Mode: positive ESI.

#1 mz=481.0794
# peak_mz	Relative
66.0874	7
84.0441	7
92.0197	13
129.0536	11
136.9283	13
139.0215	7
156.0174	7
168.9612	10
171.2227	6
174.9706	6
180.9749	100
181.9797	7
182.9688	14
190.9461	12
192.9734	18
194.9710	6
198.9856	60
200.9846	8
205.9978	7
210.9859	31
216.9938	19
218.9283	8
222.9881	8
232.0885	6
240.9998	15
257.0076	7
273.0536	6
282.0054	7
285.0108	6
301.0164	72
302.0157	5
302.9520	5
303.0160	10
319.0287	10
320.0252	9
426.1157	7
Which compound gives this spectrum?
Losses from the precursor: C6H12O6 to 301.0164. Fragments with one fitting formula: 84.0441 C4H6NO+. tR 1.5 min.

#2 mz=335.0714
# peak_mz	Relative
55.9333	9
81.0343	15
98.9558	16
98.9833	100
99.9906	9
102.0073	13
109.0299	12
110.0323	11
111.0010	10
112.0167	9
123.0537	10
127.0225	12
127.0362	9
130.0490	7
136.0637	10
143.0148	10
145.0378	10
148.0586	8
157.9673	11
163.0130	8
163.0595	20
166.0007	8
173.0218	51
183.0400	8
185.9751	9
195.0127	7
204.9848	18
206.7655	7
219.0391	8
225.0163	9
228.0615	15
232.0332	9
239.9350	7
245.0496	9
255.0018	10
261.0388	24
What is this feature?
Ion formula probably C9H20O11P+. This scan alone may not settle the call. tR 1.6 min.

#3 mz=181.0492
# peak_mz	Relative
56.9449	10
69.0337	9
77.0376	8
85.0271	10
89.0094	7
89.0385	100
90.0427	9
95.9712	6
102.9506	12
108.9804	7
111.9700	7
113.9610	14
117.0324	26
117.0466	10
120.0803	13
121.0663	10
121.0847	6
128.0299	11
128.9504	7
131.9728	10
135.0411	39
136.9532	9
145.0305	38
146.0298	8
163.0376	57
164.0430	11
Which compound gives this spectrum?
Fragments with one fitting formula: 89.0385 C7H5+, 77.0376 C6H5+, 69.0337 C4H5O+. tR 4.6 min.

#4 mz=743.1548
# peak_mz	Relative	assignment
139.0386	100	C7H7O3+
147.0425	7
149.0587	6	C9H9O2+
151.0515	6
179.0345	6
191.0304	4
245.0443	6	C13H9O5+
255.0625	10	C13H12NaO4+
259.0593	9	C14H11O5+
259.1050	4
260.0625	10
269.0399	10	C13H10NaO5+
269.0634	6
270.0501	7
275.0852	4
283.0614	22	C7H16NaO10+
283.1068	5	C19H16NaO+
284.0643	4
285.0691	8
287.0548	12	C15H11O6+
287.0831	5
299.0497	10
299.0896	5
300.0592	20	C14H13NaO6+•
301.0648	27
301.0953	5
311.0555	4	C17H11O6+
335.0985	4
421.0872	11	C21H18NaO8+
435.1252	4
439.0956	7
485.1197	5
511.2762	4
574.1513	5
605.1263	4
743.1642	23	C36H32NaO16+ (precursor)
Identity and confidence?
Ion formula probably C36H32NaO16+. Confidence 0.89. tR 5.3 min.

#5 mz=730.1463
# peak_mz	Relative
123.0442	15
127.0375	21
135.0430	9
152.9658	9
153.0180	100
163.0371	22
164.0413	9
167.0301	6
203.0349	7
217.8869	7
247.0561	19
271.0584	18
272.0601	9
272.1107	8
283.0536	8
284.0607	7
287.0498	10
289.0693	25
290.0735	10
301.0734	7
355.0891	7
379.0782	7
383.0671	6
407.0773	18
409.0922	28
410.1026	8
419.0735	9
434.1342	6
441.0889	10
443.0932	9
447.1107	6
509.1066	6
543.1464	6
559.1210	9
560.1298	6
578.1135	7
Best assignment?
Likely formula C37H28O16 ([M+H]+, ion C37H29O16+). What was isolated is the M+1 isotope of that ion. Confidence 0.72. tR 6.8 min.

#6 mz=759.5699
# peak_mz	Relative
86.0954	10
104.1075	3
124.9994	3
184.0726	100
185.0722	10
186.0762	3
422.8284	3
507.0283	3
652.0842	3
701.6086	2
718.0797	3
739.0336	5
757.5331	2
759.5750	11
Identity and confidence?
A weak lead: PC 34:2, C42H80NO8P, [M+H]+. What was isolated is the M+1 isotope of that ion. Confidence 0.50. tR 18.4 min.

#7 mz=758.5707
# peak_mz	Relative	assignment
86.0974	4
104.1065	4
105.1115	4
109.0528	2
115.9635	3
183.9380	2
184.0737	100	C5H15NO4P+
185.0758	10
357.9102	3
462.2885	2
504.3380	2
587.0988	2
758.5671	19	C42H81NO8P+ (precursor)
What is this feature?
Likely the lipid PC 34:2 (C42H80NO8P, [M+H]+). This scan alone may not settle the call. Confidence 0.86. tR 19.0 min.

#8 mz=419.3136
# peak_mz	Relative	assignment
59.0483	18	C3H7O+
71.0864	16
71.1028	9
97.0653	8	C6H9O+
127.1453	18
128.1519	9
135.1143	9
149.0232	100	C8H5O3+
150.0297	8
159.9790	5
189.9824	7
207.1143	9
294.8353	11
305.2383	6
339.0760	6
Best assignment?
Likely formula C26H42O4 ([M+H]+, ion C26H43O4+). Likely class: Benzene and substituted derivatives. Confidence 0.86. tR 21.4 min.
Possible structures for C26H42O4 [M+H]+ (probability): Diisononyl phthalate, CC(C)CCCCCCOC(=O)c1ccccc1C(=O)OCCCCCCC(C)C, p=0.29 | Octyl decyl phthalate, CCCCCCCCCCOC(=O)c1ccccc1C(=O)OCCCCCCCC, p=0.04 | bis(4,5,5-trimethylhexyl) benzene-1,2-dicarboxylate, CC(CCCOC(=O)c1ccccc1C(=O)OCCCC(C)C(C)(C)C)C(C)(C)C, p=0.04 | none of these, p=0.63

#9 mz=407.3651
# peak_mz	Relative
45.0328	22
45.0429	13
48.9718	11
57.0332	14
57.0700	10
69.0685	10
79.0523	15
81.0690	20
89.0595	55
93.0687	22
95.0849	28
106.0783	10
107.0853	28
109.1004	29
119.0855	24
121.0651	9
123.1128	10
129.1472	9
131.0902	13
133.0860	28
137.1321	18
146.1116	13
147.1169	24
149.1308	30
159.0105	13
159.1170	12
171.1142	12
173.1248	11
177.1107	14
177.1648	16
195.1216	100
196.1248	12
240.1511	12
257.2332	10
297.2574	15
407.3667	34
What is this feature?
Fragments with one fitting formula: 159.1170 C12H15+, 147.1169 C11H15+, 137.1321 C10H17+, 133.0860 C6H13O3+, 121.0651 C8H9O+, 119.0855 C9H11+, 109.1004 C8H13+, 107.0853 C8H11+, 95.0849 C7H11+, 93.0687 C7H9+, 89.0595 C4H9O2+, 81.0690 C6H9+, 57.0700 C4H9+, 57.0332 C3H5O+, 45.0328 C2H5O+. tR 24.6 min.

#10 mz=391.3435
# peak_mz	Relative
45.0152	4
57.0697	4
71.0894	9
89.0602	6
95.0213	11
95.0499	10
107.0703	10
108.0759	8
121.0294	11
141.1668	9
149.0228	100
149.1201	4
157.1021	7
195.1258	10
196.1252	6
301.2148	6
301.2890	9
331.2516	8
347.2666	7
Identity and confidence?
Fragments with one fitting formula: 107.0703 C4H11O3+, 89.0602 C4H9O2+. tR 24.7 min.

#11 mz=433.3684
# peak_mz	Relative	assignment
57.0683	4
59.0329	5
78.0104	5
83.0862	6	C6H11+
85.1029	6
99.0451	5
103.0348	4
110.9667	3
113.0794	5
123.0796	9	C8H11O+
124.0930	5
128.0606	4
129.0763	4
133.0860	4
139.0723	4
150.0684	4
151.0739	100	C9H11O2+
151.1025	4
152.0768	10
152.1268	4
152.9683	4
154.1241	4
162.1352	4
164.0806	4
166.0938	3
167.0668	4
181.0505	5
189.0888	4
191.1080	8
205.0334	5
217.1250	4
239.1481	4
303.2354	4
339.3405	5
357.3551	7
433.3676	11	C28H49O3+ (precursor)
What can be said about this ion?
Likely formula C28H48O3 ([M+H]+, ion C28H49O3+). This scan alone may not settle the call. Confidence 0.73. tR 26.6 min.
Possible structures for C28H48O3 [M+H]+ (probability): 13'-Hydroxy-gamma-tocopherol, Cc1c(O)cc2c(c1C)OC(C)(CCCC(C)CCCC(C)CCCC(C)CO)CC2, p=0.15 | Cc1cc(O)c(CO)c2c1OC(C)(CCCC(C)CCCC(C)CCCC(C)C)CC2, p=0.03 | none of these, p=0.82

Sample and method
Organism: Nepenthes x ventrata
Acquired on: Bruker Daltonics maXis series
Study design: Leaf blades and pitcher tissue of the carnivorous hybrid Nepenthes x ventrata were compared by untargeted LC-MS metabolomics. Pitchers were either fed Drosophila melanogaster for 72 h or left unfed, and polar and non-polar extracts were analysed.
Time: 72 h
Treatment: untreated (no prey)
Material: pitcher tissue
Method: concentrated injection, positive mode
Extract: polar (methanol buffer)
Dataset: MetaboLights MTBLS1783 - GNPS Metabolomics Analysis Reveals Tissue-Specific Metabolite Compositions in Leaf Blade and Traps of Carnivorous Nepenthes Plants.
Tags: GNPS Metabolomics MetaboLights
MassIVE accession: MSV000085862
